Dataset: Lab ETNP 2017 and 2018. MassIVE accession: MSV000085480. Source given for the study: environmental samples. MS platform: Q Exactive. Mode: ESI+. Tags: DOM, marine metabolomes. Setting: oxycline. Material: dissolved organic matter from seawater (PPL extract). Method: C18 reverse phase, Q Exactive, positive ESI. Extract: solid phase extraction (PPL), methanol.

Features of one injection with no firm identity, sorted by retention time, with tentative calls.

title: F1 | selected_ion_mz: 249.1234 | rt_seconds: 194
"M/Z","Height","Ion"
"160.0758","111","C10H10NO+ (loss of C3H7NO2)"
"161.0961","54","C11H13O+ (loss of C2H4N2O2)"
"162.0908","65","C10H12NO+ (loss of C3H5NO2)"
"176.1066","40","C11H14NO+ (loss of C2H3NO2)"
"177.1025","108","C10H13N2O+ (loss of C3H4O2)"
"185.1079","49","C12H13N2+ (loss of CH2O2 + H2O)"
"186.0912","38","C12H12NO+ (loss of CH5NO2)"
"189.0908","38","C12H13O2+ (loss of CH4N2O)"
"204.1015","91","C12H14NO2+ (loss of CH3NO)"
"217.0970","105","C12H13N2O2+ (loss of CH4O)"
"221.1286","36","C12H17N2O2+ (loss of CO)"
"231.1145","266",""
"232.0964","73","C13H14NO3+ (loss of NH3)"
"249.1237","1000","C13H17N2O3+ (precursor)"
//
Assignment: The ion is C13H17N2O3+. Confidence 0.99.

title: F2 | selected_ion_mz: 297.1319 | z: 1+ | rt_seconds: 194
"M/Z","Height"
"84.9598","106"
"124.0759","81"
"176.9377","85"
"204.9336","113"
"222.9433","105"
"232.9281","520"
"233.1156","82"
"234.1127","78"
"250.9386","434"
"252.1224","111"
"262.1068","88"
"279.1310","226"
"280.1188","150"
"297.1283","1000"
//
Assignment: Neutral losses: CH2O2 + H2O to 233.1156. Low-mass fragments fit 124.0759 C7H10NO+. No confident formula. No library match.

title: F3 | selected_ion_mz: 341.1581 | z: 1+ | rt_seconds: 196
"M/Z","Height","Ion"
"122.0711","105","C6H8N3+"
"123.0791","498","C6H9N3+•"
"165.1134","34","C8H13N4+"
"236.9517","146",""
"241.1223","31",""
"275.1508","124","C14H19N4O2+ (loss of C2H3NaO)"
"277.1662","29","C14H21N4O2+ (loss of C2HNaO)"
"296.1541","29",""
"305.1406","34",""
"306.1370","35",""
"323.1561","57",""
"323.9960","56",""
"324.1457","64",""
"341.1578","1000","C16H22N4NaO3+ (precursor)"
//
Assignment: Tentatively Apaxifylline, CCCn1c(=O)c2[nH]c(C3CCC(=O)C3)nc2n(CCC)c1=O (C16H22N4O3, [M+Na]+). Confidence 0.62.
Possible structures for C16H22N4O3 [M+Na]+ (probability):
- Apaxifylline, CCCn1c(=O)c2[nH]c(C3CCC(=O)C3)nc2n(CCC)c1=O: 62%
- other: 38%
